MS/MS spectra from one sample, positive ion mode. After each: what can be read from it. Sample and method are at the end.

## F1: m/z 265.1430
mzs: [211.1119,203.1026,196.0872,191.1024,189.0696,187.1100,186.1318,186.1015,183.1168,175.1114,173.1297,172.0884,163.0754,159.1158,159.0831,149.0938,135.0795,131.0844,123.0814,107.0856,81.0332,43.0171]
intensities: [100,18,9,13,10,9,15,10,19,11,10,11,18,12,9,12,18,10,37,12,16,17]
label: ["C15H15O+ (3 H2O lost)",null,null,null,null,null,null,null,"C14H15+ (CH6O4 lost)","C12H15O+ (C3H6O3 lost)",null,"C12H12O+•","C10H11O2+ (C5H10O2 lost)","C12H15+ (C3H6O4 lost)",null,null,"C9H11O+ (C6H10O3 lost)","C10H11+ (C5H10O4 lost)",null,"C8H11+ (C7H10O4 lost)","C5H5O+ (C10H16O3 lost)","C2H3O+"]
What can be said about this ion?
C15H21O4+; most likely C15H20O4 as [M+H]+. No structure assigned. Class: Prenol lipids. Confidence 0.90. RT 4.8 min.
Structure candidates for C15H20O4 [M+H]+, most likely first: Illudin S, CC1=C2C(=CC(C)(CO)C2O)C(=O)C(C)(O)C12CC2, p=36%; C=C1C(=O)OC2C1CC1C(C)(C=O)CCC1(C)C2O, p=11%; C=C1C(=O)OC2CC(C)C3=C(CC12)C(C)(O)CC3O, p=3%; none of these, p=50%

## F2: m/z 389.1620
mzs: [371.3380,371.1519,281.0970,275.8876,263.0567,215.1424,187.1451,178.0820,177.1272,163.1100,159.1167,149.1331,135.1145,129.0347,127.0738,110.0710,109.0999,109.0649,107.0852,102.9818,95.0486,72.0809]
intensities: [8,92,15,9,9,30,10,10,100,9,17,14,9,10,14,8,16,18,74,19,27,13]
label: [null,"C21H24ClN2O2+ (H2O lost)",null,null,"C13H12ClN2O2+ (C8H14O lost)","C15H19O+ (C6H7ClN2O2 lost)",null,null,"C12H17O+",null,"C12H15+",null,null,null,null,null,"C8H13+","C7H9O+","C8H11+",null,"C6H7O+","C4H10N+"]
What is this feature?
Best ion formula, uncertain: C21H26ClN2O3+. Confidence 0.57. RT 4.9 min.

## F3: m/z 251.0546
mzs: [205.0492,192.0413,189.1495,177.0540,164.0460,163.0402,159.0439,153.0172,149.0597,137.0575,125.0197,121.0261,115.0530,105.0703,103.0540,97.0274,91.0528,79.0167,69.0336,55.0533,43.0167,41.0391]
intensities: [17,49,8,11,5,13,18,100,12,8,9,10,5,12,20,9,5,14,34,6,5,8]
label: ["C11H9O4+ (CH2O2 lost)","C10H8O4+•",null,"C10H9O3+ (C2H2O3 lost)",null,null,"C10H7O2+ (C2H4O4 lost)","C7H5O4+ (C5H6O2 lost)","C9H9O2+ (C3H2O4 lost)",null,null,null,"C9H7+ (C3H4O6 lost)","C8H9+ (C4H2O6 lost)","C8H7+ (C4H4O6 lost)","C5H5O2+ (C7H6O4 lost)",null,"C5H3O+ (C7H8O5 lost)","C4H5O+ (C8H6O5 lost)","C4H7+ (C8H4O6 lost)",null,"C3H5+"]
What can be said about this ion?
C12H11O6+; most likely C12H10O6 as [M+H]+. No structure assigned. Confidence 0.90. RT 5.0 min.
Structure candidates for C12H10O6 [M+H]+, most likely first: metesculetol, Cc1cc(=O)oc2cc(O)c(OCC(=O)O)cc12, p=30%; 3-ethyl-4,6,7,8-tetrahydroxynaphthalene-1,2-dione, CCC1=C(O)c2cc(O)c(O)c(O)c2C(=O)C1=O, p=15%; none of these, p=55%

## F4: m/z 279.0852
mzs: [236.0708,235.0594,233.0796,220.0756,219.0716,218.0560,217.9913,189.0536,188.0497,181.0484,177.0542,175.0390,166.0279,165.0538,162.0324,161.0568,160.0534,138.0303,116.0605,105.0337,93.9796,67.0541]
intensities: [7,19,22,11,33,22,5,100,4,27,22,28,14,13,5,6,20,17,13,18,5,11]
label: [null,"C12H11O5+ (C2H4O lost)","C13H13O4+ (CH2O2 lost)",null,null,"C12H10O4+•",null,"C11H9O3+ (C3H6O3 lost)",null,"C9H9O4+ (C5H6O2 lost)","C10H9O3+ (C4H6O3 lost)","C10H7O3+ (C4H8O3 lost)",null,"C9H9O3+ (C5H6O3 lost)",null,null,null,"C7H6O3+•",null,"C7H5O+ (C7H10O5 lost)",null,"C5H7+"]
What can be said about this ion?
Best ion formula, uncertain: C14H15O6+. Confidence 0.57. RT 5.3 min.
Structure candidates for C14H14O6 [M+H]+, most likely first: 3-(5,7-dimethoxy-4-oxochromen-2-yl)propanoic acid, COc1cc(OC)c2c(=O)cc(CCC(=O)O)oc2c1, p=23%; none of these, p=77%

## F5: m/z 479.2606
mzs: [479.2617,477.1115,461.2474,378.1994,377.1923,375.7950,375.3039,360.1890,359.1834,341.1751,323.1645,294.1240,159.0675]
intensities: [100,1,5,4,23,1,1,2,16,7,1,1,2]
label: ["precursor",null,null,"C19H31NaO6+•","C19H30NaO6+ (C5H10O2 lost)",null,null,null,null,"C21H25O4+ (C3H15NaO4 lost)","C21H23O3+ (C3H17NaO5 lost)",null,null]
Which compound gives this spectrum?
C24H40NaO8+; most likely C24H40O8 as [M+Na]+. No structure assigned. Class: Fatty Acyls. Confidence 0.86. RT 5.6 min.
Structure candidates for C24H40O8 [M+Na]+, most likely first: CCC(C)C(=O)OC1CC(C)C(O)C2(O)C=CC(C)C(CCC(O)CC(O)CC(=O)O)C12 (in silico), p=6%; CCC(C)C(=O)OC1CC(C)C(O)C2=CC(O)C(C)C(CCC(O)CC(O)CC(=O)O)C21 (in silico), p=5%; none of these, p=89%

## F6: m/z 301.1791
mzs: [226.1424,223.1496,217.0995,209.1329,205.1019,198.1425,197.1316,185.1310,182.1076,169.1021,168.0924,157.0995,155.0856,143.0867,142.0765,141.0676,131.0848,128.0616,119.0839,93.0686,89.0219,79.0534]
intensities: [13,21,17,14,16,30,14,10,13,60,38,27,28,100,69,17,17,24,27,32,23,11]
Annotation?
The ion is C19H25O3+. RT 5.6 min.

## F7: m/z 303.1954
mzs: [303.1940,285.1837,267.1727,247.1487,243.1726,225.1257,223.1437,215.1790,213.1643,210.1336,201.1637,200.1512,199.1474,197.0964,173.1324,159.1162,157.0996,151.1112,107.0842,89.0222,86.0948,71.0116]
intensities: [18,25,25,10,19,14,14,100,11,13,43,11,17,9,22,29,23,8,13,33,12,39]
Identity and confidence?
Losses from the precursor: H2O to 285.1837. Fragments with one fitting formula: 173.1324 C13H17+, 159.1162 C12H15+, 151.1112 C10H15O+. RT 6.0 min.

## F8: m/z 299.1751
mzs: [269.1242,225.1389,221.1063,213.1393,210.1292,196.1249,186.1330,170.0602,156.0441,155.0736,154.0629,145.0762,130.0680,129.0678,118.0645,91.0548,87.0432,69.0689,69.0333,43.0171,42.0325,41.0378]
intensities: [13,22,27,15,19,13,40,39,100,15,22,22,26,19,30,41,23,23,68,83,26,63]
label: [null,"C15H17N2+ (C3H6O2 lost)","C15H13N2+ (C3H10O2 lost)",null,null,"C15H16+•",null,"C11H8NO+ (C7H15NO lost)","C10H6NO+ (C8H17NO lost)",null,null,"C9H9N2+ (C9H14O2 lost)",null,null,"C8H8N+ (C10H15NO2 lost)","C7H7+","C4H7O2+","C5H9+","C4H5O+","C2H3O+",null,"C3H5+"]
What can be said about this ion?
Best ion formula, uncertain: C18H23N2O2+. Confidence 0.53. RT 6.1 min.

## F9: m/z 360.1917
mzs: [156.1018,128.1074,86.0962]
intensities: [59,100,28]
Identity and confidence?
Fragments with one fitting formula: 156.1018 C8H14NO2+, 86.0962 C5H12N+. Often a marker: 86.0962 (leucine or isoleucine immonium); isomers are possible. RT 6.4 min.

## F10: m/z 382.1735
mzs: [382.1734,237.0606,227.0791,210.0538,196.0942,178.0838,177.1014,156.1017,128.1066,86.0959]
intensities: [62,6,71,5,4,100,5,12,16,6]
label: ["precursor",null,"C11H12N2NaO2+ (C8H13NO2 lost)","C13H8NO2+ (C6H17N2NaO2 lost)","C8H15NNaO3+ (C11H10N2O lost)","C8H13NNaO2+","C10H13N2O+","C8H14NO2+","C7H14NO+","C5H12N+"]
Best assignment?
Best ion formula, uncertain: C19H25N3NaO4+. Confidence 0.55. RT 6.4 min.

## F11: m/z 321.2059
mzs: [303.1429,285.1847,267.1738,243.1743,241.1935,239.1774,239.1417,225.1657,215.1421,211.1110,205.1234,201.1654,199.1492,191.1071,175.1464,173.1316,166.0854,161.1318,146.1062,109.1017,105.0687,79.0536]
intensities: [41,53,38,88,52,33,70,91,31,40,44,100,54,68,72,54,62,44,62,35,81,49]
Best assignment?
C19H29O4+; most likely C19H28O4 as [M+H]+. No structure assigned. RT 6.6 min.

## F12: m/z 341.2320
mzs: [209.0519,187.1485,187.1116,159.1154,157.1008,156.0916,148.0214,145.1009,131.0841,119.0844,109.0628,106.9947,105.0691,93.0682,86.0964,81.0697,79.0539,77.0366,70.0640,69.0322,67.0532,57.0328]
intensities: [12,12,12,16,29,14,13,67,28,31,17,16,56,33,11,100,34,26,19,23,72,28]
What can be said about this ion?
Fragments with one fitting formula: 105.0691 C8H9+, 86.0964 C5H12N+, 81.0697 C6H9+, 79.0539 C6H7+, 57.0328 C3H5O+. RT 6.7 min.

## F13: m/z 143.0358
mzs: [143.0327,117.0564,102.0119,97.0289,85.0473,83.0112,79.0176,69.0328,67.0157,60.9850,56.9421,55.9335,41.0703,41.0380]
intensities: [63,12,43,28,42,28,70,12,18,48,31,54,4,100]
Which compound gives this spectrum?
Fragments with one fitting formula: 79.0176 C5H3O+, 41.0380 C3H5+. RT 6.8 min.

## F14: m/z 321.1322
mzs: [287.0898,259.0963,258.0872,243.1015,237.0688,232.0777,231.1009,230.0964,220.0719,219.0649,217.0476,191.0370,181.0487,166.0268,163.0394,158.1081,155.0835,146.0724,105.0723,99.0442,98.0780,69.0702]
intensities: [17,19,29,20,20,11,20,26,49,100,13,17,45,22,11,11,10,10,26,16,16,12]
label: ["C16H15O5+ (CH6O lost)","C15H15O4+ (C2H6O2 lost)","C15H14O4+•","C15H15O3+ (C2H6O3 lost)",null,null,"C14H15O3+ (C3H6O3 lost)",null,"C12H12O4+•","C12H11O4+ (C5H10O2 lost)",null,null,"C9H9O4+ (C8H12O2 lost)",null,"C9H7O3+ (C8H14O3 lost)","C12H14+•",null,null,null,"C5H7O2+",null,"C5H9+"]
Which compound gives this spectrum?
C17H21O6+; most likely C17H20O6 as [M+H]+. No structure assigned. Confidence 0.73. RT 6.9 min.

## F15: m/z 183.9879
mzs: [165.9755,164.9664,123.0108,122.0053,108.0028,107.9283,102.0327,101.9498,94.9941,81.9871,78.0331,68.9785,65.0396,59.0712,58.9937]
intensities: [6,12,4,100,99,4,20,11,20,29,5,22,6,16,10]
label: [null,null,null,"C6H4NS+ (CH2OS lost)","C6H4S+•",null,"C7H4N+ (H2OS2 lost)",null,"C5H3S+ (C2H3NOS lost)","C4H2S+•","C5H4N+ (C2H2OS2 lost)","C3HS+ (C4H5NOS lost)",null,null,null]
What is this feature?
Best ion formula, uncertain: C7H6NOS2+. The call may need more than this one scan. Confidence 0.71. RT 6.9 min.
Structure candidates for C7H5NOS2 [M+H]+, most likely first: 2-hydroxysulfanyl-1,3-benzothiazole, OSc1nc2ccccc2s1, p=37%; none of these, p=63%

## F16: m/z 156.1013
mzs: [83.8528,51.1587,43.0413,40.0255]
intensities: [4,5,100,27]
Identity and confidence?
Best ion formula, uncertain: C8H14NO2+. Confidence 0.65. RT 6.9 min.

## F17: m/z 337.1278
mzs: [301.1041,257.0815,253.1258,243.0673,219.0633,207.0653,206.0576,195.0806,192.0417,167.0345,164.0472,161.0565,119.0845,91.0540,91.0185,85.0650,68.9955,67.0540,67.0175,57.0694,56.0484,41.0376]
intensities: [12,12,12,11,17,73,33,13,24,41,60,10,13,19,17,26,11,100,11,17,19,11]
label: [null,null,null,null,null,"C11H11O4+ (C6H10O3 lost)","C11H10O4+•","C14H11O+ (C3H10O6 lost)","C10H8O4+•",null,"C9H8O3+•",null,"C9H11+","C7H7+",null,"C5H9O+",null,"C5H7+","C4H3O+","C4H9+",null,"C3H5+"]
Which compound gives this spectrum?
C17H21O7+; most likely C17H20O7 as [M+H]+. No structure assigned. Confidence 0.73. RT 7.0 min.

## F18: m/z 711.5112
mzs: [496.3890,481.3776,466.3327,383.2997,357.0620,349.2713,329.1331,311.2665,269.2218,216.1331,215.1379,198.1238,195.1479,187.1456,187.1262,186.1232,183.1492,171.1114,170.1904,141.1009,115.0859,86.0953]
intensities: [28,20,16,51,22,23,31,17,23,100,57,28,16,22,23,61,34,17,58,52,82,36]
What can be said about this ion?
Fragments with one fitting formula: 170.1904 C11H24N+, 115.0859 C5H11N2O+. RT 7.1 min.

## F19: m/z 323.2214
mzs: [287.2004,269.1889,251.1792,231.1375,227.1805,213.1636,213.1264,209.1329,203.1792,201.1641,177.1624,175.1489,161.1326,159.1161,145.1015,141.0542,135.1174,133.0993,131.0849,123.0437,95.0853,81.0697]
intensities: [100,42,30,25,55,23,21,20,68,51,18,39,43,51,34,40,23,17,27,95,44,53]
label: ["C19H27O2+ (2 H2O lost)","C19H25O+ (3 H2O lost)","C19H23+ (H8O4 lost)",null,null,"C16H21+ (C3H10O4 lost)",null,"C16H17+ (C3H14O4 lost)","C15H23+ (C4H8O4 lost)","C15H21+ (C4H10O4 lost)","C13H21+ (C6H10O4 lost)",null,"C12H17+ (C7H14O4 lost)","C12H15+ (C7H16O4 lost)","C11H13+ (C8H18O4 lost)","C7H9O3+ (C12H22O lost)","C10H15+ (C9H16O4 lost)",null,"C10H11+ (C9H20O4 lost)","C7H7O2+","C7H11+","C6H9+"]
Annotation?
C19H31O4+; most likely C19H30O4 as [M+H]+. No structure assigned. Confidence 0.82. RT 7.2 min.
Structure candidates for C19H30O4 [M+H]+, most likely first: monacolin L acid, CC1C=C2C=CC(C)C(CCC(O)CC(O)CC(=O)O)C2CC1, p=27%; none of these, p=73%

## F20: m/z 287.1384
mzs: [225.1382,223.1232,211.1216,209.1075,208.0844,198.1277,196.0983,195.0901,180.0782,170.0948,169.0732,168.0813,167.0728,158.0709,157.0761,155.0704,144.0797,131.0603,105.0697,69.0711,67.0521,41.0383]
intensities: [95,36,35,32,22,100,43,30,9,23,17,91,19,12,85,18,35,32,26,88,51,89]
label: ["C15H17N2+ (CH2O3 lost)","C15H15N2+ (CH2O2 + H2O lost)","C14H15N2+ (C2H4O3 lost)","C14H13N2+ (C2H6O3 lost)","C10H12N2O3+•","C14H16N+ (C2H3NO3 lost)","C13H12N2+•",null,null,null,"C8H11NO3+•","C12H10N+ (C4H9NO3 lost)","C12H9N+•",null,"C10H9N2+ (C6H10O3 lost)","C8H11O3+ (C8H8N2 lost)","C10H10N+ (C6H9NO3 lost)","C8H7N2+ (C8H12O3 lost)","C8H9+ (C8H10N2O3 lost)",null,null,"C3H5+"]
Which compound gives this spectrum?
C16H19N2O3+; most likely C16H18N2O3 as [M+H]+. No structure assigned. Confidence 0.80. RT 7.5 min.

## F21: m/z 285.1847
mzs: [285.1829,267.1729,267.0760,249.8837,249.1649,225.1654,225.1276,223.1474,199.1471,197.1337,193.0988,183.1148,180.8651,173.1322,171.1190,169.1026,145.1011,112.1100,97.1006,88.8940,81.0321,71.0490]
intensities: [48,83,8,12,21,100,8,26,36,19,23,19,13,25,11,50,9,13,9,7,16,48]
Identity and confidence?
Best ion formula, uncertain: C19H25O2+. RT 7.6 min.

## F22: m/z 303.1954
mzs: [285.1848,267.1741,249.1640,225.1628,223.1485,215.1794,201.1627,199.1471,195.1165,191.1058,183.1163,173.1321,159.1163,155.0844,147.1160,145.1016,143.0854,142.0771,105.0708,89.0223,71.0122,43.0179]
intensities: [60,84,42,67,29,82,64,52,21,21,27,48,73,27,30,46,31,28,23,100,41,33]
label: ["C19H25O2+ (H2O lost)","C19H23O+ (2 H2O lost)","C19H21+ (3 H2O lost)","C17H21+ (C2H6O3 lost)","C17H19+ (C2H8O3 lost)","C16H23+ (C3H4O3 lost)","C15H21+ (C4H6O3 lost)","C15H19+ (C4H8O3 lost)",null,"C12H15O2+ (C7H12O lost)","C14H15+ (C5H12O3 lost)","C13H17+ (C6H10O3 lost)","C12H15+ (C7H12O3 lost)","C12H11+ (C7H16O3 lost)","C11H15+ (C8H12O3 lost)","C11H13+ (C8H14O3 lost)","C11H11+ (C8H16O3 lost)","C11H10+•",null,"C3H5O3+","C3H3O2+","C2H3O+"]
Which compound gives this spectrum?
C19H27O3+; most likely C19H26O3 as [M+H]+. No structure assigned. Confidence 0.82. RT 7.6 min.
Structure candidates, most likely first: CC1C=C2C=CC(C)C(CCC3CC(=O)CC(=O)O3)C2CC1 as [M+H]+ (in silico), p=10%; Monacolin J, CC1C=C2C=CC(C)C(CCC3CC(O)CC(=O)O3)C2C(O)C1 as [M+H-H2O]+, p=3%; none of these, p=87%

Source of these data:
Organism or sample type: Aspergillus section Flavi
Acquired on: Agilent Quadrupole Time-of-Flight LC/MS
Run details: material: agar culture plugs; extract: isopropanol:ethyl acetate (1:3) with 1% formic acid; time: 7 days; medium: Czapek yeast agar (CYA)
Project: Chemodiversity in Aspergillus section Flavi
